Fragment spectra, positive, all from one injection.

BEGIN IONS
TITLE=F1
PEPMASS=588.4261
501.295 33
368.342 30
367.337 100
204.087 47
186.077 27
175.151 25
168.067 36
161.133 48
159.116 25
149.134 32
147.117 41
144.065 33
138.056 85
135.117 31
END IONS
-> Fragments with one fitting formula: 161.133 C12H17+, 159.116 C12H15+, 147.117 C11H15+, 144.065 C6H10NO3+, 138.056 C7H8NO2+, 135.117 C10H15+. No formula scored well. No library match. Retention 6.0 min.

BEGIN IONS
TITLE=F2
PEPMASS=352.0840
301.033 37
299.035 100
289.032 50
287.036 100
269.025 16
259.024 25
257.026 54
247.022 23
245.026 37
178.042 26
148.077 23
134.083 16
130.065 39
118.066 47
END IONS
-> Fragments with one fitting formula: 130.065 C9H8N+, 118.066 C8H8N+. Possible markers: 130.065 (indole methylene). No formula scored well. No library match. Retention 2.1 min.

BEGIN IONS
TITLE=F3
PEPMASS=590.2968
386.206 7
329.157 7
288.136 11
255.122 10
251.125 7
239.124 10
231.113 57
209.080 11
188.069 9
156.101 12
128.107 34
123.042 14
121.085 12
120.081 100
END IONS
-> Fragments with one fitting formula: 120.081 C8H10N+. Possible markers: 120.081 (phenylalanine immonium). No formula scored well. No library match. Retention 4.1 min.

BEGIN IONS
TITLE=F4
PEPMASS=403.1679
291.078 6 C16H16ClO3+
255.124 10
213.033 7
201.013 26
200.020 12
199.015 100 C9H8ClO3+
197.001 8 C9H6ClO3+
149.133 8 C11H17+
139.113 7
139.077 6
137.098 7
137.059 6
133.101 6 C10H13+
121.101 7 C9H13+
END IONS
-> Tentatively CC(C=CC1(C)C(C)=CCC(=O)C1C)=CCc1c(O)c(Cl)c(C)c(C=O)c1O or a related isomer (C23H27ClO4, [M+H]+). Retention 5.3 min.
Structure candidates, most likely first: CC(C=CC1(C)C(C)=CCC(=O)C1C)=CCc1c(O)c(Cl)c(C)c(C=O)c1O as [M+H]+ 22%; CC(C=CC(=O)C(C)(C)O)=CCCC(C)=CCc1c(O)c(Cl)c(C)c(C=O)c1O as [M+H-H2O]+ 6%; Ascofuranone, CC(=CCc1c(O)c(Cl)c(C)c(C=O)c1O)CCC=C(C)C1CC(=O)C(C)(C)O1 as [M+H-H2O]+ 5%; something else 67%

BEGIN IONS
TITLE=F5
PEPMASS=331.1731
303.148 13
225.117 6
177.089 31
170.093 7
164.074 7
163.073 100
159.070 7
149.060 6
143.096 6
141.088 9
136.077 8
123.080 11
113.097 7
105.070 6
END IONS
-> Fragments with one fitting formula: 113.097 C7H13O+, 105.070 C8H9+. No formula scored well. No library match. Retention 3.0 min.

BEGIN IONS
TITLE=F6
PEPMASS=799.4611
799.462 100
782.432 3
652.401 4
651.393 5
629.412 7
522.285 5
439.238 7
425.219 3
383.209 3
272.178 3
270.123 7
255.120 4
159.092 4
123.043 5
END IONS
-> Precursor loses NH3 to 782.432. No formula scored well. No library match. Retention 3.9 min.

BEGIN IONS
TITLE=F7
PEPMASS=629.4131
629.414 100 C32H53N8O5+ (precursor)
601.424 6
400.237 7
386.220 8 C20H28N5O3+
325.154 6
311.153 5 C22H19N2+
287.147 7
267.121 6
237.110 10
209.079 6
181.086 5 C10H13O3+
139.073 6
123.082 5
123.042 11
END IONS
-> Ion formula probably C32H53N8O5+. Retention 3.9 min.
Structure candidates for C32H52N8O5 [M+H]+, most likely first: Plactin C, CCC(C)C1NC(=O)C(CC(C)C)NC(=O)C(C(C)C)NC(=O)C(CCCNC(=N)N)NC(=O)C(Cc2ccccc2)NC1=O 10%; something else 90%

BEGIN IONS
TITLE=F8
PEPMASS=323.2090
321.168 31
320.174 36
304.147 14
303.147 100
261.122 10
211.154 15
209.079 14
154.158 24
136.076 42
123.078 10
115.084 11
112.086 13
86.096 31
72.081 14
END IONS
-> Fragments with one fitting formula: 154.158 C10H20N+, 136.076 C8H10NO+, 86.096 C5H12N+, 72.081 C4H10N+. Possible markers: 136.076 (tyrosine immonium), 86.096 (leucine or isoleucine immonium). No formula scored well. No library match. Retention 3.7 min.

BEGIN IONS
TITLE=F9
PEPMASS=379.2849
287.238 100 C20H31O+
269.227 66 C20H29+
203.180 69 C15H23+
185.133 49 C14H17+
171.117 63 C13H15+
159.118 39
147.117 37 C11H15+
145.101 54 C11H13+
133.101 71 C10H13+
131.085 55 C10H11+
129.070 36 C10H9+
121.101 45 C9H13+
119.085 74 C9H11+
105.070 47 C8H9+
END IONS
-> Ion C23H39O4+, likely [M+H]+ of C23H38O4; structure open. Likely class: Glycerolipids. Retention 5.7 min.

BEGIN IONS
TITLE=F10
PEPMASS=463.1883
291.077 7 C16H16ClO3+
239.047 4
213.031 2
201.013 32
200.020 10
199.016 100
197.001 5 C9H6ClO3+
171.020 2
149.096 4 C10H13O+
121.101 2
END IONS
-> Ion C25H32ClO6+, likely [M+H]+ of C25H31ClO6; structure open. Likely class: Organooxygen compounds. Retention 5.3 min.
Structure candidates for C25H31ClO6 [M+H]+, most likely first: Ilicicolin F, CC(=O)OC1CC(=O)C(C)C(C)(C=CC(C)=CCc2c(O)c(Cl)c(C)c(C=O)c2O)C1C 39%; CC(=O)Oc1c(Cl)c(C)c(C=O)c(O)c1CC=C(C)CCC=C(C)C1CC(=O)C(C)(C)O1 6%; something else 55%

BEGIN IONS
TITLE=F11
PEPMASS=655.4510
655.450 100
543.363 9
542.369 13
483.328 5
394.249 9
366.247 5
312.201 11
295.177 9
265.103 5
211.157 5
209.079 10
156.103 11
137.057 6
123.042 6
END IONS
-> No formula scored well. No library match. Retention 3.6 min.

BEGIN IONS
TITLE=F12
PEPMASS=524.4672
506.461 10
323.147 8
295.149 11
293.135 8
280.263 24 C18H34NO+
263.257 21
262.253 100 C18H32N+
237.110 15
209.078 21
179.103 8
163.074 9 C10H11O2+
137.057 9
123.040 17
94.065 15 C6H8N+
END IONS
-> Ion formula probably C32H62NO4+. Retention 6.0 min.

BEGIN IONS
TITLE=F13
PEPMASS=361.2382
325.218 12
297.222 11 C21H29O+
279.213 7
269.191 11 C19H25O+
251.177 10 C19H23+
173.133 13 C13H17+
159.117 8 C12H15+
157.102 8 C12H13+
147.116 7 C11H15+
145.102 11
138.099 12
137.096 100 C9H13O+
133.101 11 C10H13+
109.065 8 C7H9O+
END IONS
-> Ion C22H33O4+, likely [M+H]+ of C22H32O4; structure open. Retention 4.0 min.
Structure candidates for C22H32O4 [M+H]+, most likely first: CC1CC2C(C(O)CC3(C)C(C(=O)CO)CCC23)C2(C)CCC(=O)C=C12 16%; 9alpha-hydroxy-3-oxo-23,24-bisnorchol-4-en-22-oate, CC(C(=O)O)C1CCC2C3CCC4=CC(=O)CCC4(C)C3(O)CCC12C 11%; 11,17-dihydroxy-6-methylpregn-4-ene-3,20-dione, CC(=O)C1(O)CCC2C3CC(C)C4=CC(=O)CCC4(C)C3C(O)CC21C 11%; something else 62%

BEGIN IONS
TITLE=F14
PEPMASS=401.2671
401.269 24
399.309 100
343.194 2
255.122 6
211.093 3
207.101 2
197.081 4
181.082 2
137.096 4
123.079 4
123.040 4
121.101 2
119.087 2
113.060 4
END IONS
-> The ion is C23H38NaO4+. This ion alone may not settle the call. Much of the strong signal is not assigned to this ion. Retention 5.8 min.

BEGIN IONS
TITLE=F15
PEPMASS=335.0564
301.033 30
299.036 46 C13H13Cl2N2O2+
289.032 41
287.036 75 C12H13Cl2N2O2+
259.020 49
257.026 68 C11H11Cl2N2O+
247.022 25
245.025 51 C10H11Cl2N2O+
178.042 67 C10H9ClN+
148.076 32 C9H10NO+
145.075 26 C9H9N2+
143.073 29
130.066 98 C9H8N+
118.065 100 C8H8N+
END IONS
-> Tentatively CC(=O)Nc1ccc(C(O)C(CO)NC(=O)C(Cl)Cl)cc1 or a related isomer (C13H16Cl2N2O4, [M+H]+). Likely class: Benzene and substituted derivatives. Retention 2.1 min.
Structure candidates for C13H16Cl2N2O4 [M+H]+, most likely first: CC(=O)Nc1ccc(C(O)C(CO)NC(=O)C(Cl)Cl)cc1 35%; something else 65%

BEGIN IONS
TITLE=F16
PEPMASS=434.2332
416.223 20 C27H30NO3+
258.077 20 C14H12NO4+
249.060 14
248.056 100
244.098 8 C14H14NO3+
232.061 8 C12H10NO4+
231.047 11
230.081 10 C13H12NO3+
230.045 89 C12H8NO4+
217.069 11
216.066 76 C12H10NO3+
173.133 42 C13H17+
162.055 8 C9H8NO2+
134.060 13 C8H8NO+
END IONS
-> Ion C27H32NO4+, likely [M+H]+ of C27H31NO4; structure open. Retention 5.5 min.
Structure candidates for C27H31NO4 [M+H]+, most likely first: Ilicicolin H, CC=CC1C(C(=O)c2c(O)ncc(-c3ccc(O)cc3)c2O)C=C(C)C2CCC(C)CC21 50%; CC1CCC2C(C=CC(C)C2(C)C=CC(=O)c2c(O)c(-c3ccc(O)cc3)c[nH]c2=O)C1 8%; something else 42%

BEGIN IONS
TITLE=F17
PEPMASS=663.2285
418.236 8
281.102 5 C14H17O6+
256.174 5
255.172 26
249.161 7
245.186 5
196.069 11
195.066 100 C10H11O4+
189.076 3
177.055 35 C10H9O3+
149.059 5 C9H9O2+
136.076 21
86.097 10
85.028 5 C4H5O2+
END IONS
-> Ion formula probably C32H39O15+. Retention 4.2 min.

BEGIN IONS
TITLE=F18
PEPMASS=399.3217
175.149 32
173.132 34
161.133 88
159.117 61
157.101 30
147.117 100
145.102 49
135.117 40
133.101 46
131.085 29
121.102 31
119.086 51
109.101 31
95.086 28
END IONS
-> Ranked ion formulas (unconfirmed): C22H43N2O4+, score 0.74. The first would be C22H42N2O4 as [M+H]+. Assuming C22H43N2O4+: main product ions: 175.149 C13H19+, 173.132 C13H17+, 161.133 C12H17+, 159.117 C12H15+, 157.101 C12H13+, 147.117 C11H15+, 145.102 C11H13+, 135.117 C10H15+, 133.101 C10H13+, 131.085 C10H11+, 121.102 C9H13+, 119.086 C9H11+, 109.101 C8H13+, 95.086 C7H11+. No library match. Retention 5.9 min.

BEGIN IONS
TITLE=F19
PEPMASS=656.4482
541.349 20
408.350 24
362.340 42 C24H44NO+
314.198 48
237.110 19
228.159 27 C12H22NO3+
214.145 73 C11H20NO3+
210.149 54 C12H20NO2+
197.079 19
196.134 100 C11H18NO2+
186.150 28 C10H20NO2+
181.083 25
133.087 22
123.043 33
END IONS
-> Ion C34H62N3O9+, likely [M+H]+ of C34H61N3O9; structure open. Likely class: Peptidomimetics. Retention 5.7 min.
Structure candidates for C34H61N3O9 [M+H]+, most likely first: CC(C)CC1C(=O)OC(C(C)C)C(=O)N(C)C(C(C)C)C(=O)OC(C(C)C)C(=O)N(C)C(C(C)C)C(=O)OC(C(C)C)C(O)N1C (in silico) 19%; something else 81%

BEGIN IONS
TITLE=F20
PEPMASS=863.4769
863.476 100 C43H63N10O9+ (precursor)
861.459 10
798.465 3
678.395 3
677.400 7
473.237 3
471.222 6
408.260 7
312.204 5
295.179 5 C19H23N2O+
255.119 4
223.093 4
209.078 3
156.103 7 C8H14NO2+
END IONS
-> Ion formula probably C43H63N10O9+. This ion alone may not settle the call. Retention 3.8 min.

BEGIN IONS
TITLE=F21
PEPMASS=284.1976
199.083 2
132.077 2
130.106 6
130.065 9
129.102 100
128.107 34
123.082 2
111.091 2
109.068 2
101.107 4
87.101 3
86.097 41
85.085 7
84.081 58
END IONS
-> Fragments with one fitting formula: 86.097 C5H12N+, 84.081 C5H10N+. Possible markers: 86.097 (leucine or isoleucine immonium), 84.081 (lysine or pipecolate immonium). Ranked ion formulas (unconfirmed): C14H26N3O3+, score 0.29. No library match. Retention 3.0 min.

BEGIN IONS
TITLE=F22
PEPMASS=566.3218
507.249 31 C25H41NaO7P+
455.324 30
364.259 22
356.257 66
326.245 54
243.171 81 C15H24NaO+
227.176 52
215.176 100
213.158 61
199.182 26
185.167 30
146.982 41 C2H5NaO4P+
102.091 25 C5H12NO+
86.096 28 C5H12N+
END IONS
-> Tentatively the lipid LPC 20:4 (C28H50NO7P, [M+Na]+). This ion alone may not settle the call. Retention 4.8 min.

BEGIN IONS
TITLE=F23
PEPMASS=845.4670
845.467 100 C43H61N10O8+ (precursor)
827.456 2 C43H59N10O7+
660.393 5
659.391 8
641.375 2
572.352 3
544.358 3
408.261 5
330.185 2
312.203 5
295.176 8
284.207 2 C13H26N5O2+
261.161 2 C20H21+
156.103 7 C8H14NO2+
END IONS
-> Ion formula probably C43H61N10O8+. Retention 3.9 min.
Structure candidates for C43H60N10O8 [M+H]+, most likely first: Malpinin B, CC=C(NC(=O)C(Cc1ccccc1)NC(=O)C(NC(=O)C(CCCNC(=N)N)NC(=O)C(CC(C)C)NC(C)=O)C(C)C)C(=O)NC(Cc1c[nH]c2ccccc12)C(=O)O 14%; Malpinin C, CC=C(NC(=O)C(Cc1ccccc1)NC(=O)C(CC(C)C)NC(=O)C(CCCN=C(N)N)NC(=O)C(NC(C)=O)C(C)C)C(=O)NC(Cc1c[nH]c2ccccc12)C(=O)O 4%; something else 82%

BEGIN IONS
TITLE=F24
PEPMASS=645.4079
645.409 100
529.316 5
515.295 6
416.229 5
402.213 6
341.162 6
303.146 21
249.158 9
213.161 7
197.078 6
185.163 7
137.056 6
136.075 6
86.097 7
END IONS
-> Fragments with one fitting formula: 86.097 C5H12N+. Possible markers: 86.097 (leucine or isoleucine immonium). No formula scored well. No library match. Retention 3.6 min.

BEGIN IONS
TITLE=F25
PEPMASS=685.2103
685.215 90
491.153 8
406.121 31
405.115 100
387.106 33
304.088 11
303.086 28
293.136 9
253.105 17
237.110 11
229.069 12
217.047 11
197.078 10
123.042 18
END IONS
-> Ranked ion formulas (unconfirmed): C32H38NaO15+, score 0.18. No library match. Retention 4.3 min.

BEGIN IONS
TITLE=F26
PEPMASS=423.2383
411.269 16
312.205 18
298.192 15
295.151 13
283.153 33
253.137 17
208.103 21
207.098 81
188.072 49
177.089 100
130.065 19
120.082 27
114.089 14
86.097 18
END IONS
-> Fragments with one fitting formula: 130.065 C9H8N+, 86.097 C5H12N+. Possible markers: 130.065 (indole methylene), 86.097 (leucine or isoleucine immonium). No formula scored well. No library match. Retention 3.8 min.

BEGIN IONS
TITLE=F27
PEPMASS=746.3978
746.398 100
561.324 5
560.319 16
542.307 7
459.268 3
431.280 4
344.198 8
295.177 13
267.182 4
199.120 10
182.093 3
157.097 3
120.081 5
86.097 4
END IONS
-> Fragments with one fitting formula: 120.081 C8H10N+, 86.097 C5H12N+. Possible markers: 120.081 (phenylalanine immonium), 86.097 (leucine or isoleucine immonium). No formula scored well. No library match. Retention 3.6 min.

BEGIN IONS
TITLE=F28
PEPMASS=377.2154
253.142 5
211.092 3
209.080 4
208.107 3
207.099 33 C8H11N6O+
195.078 3
178.090 14
177.088 100
163.073 37 C6H7N6+
159.116 3
149.061 3
145.046 3
137.096 4
109.064 3
END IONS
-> Likely COCN(CO)c1nc(N(COC)COC)nc(N(COC)COC)n1 (C14H28N6O6, [M+H]+). Retention 3.4 min.
Structure candidates for C14H28N6O6 [M+H]+, most likely first: COCN(CO)c1nc(N(COC)COC)nc(N(COC)COC)n1 77%; COCN(COC)c1nc(N(COC)COC)nc(N(COC)OC)n1 5%; something else 18%

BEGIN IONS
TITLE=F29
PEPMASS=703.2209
703.217 19 C32H40NaO16+ (precursor)
600.175 14
599.175 35
408.135 25
407.133 73
323.149 10 C17H23O6+
319.079 32
304.090 9
303.085 100
283.115 11
255.124 9 C13H19O5+
197.079 9
195.066 9 C10H11O4+
123.040 11
END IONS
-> Ion formula probably C32H40NaO16+. A better scan would help confirm this. Retention 3.8 min.

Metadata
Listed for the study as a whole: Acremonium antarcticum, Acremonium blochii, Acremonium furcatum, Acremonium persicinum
Instrument: impact HD
Study design: Fungal isolates from a culture collection were grown on a Cheerios-based medium and profiled by LC-MS/MS for molecular networking. The runs include many fungal isolates, medium-only Cheerios controls, blanks and pooled QC.
Preparation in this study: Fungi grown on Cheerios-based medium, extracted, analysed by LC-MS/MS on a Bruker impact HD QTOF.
Method: LC-MS/MS, Bruker impact HD
Medium: Cheerios-based medium
Study: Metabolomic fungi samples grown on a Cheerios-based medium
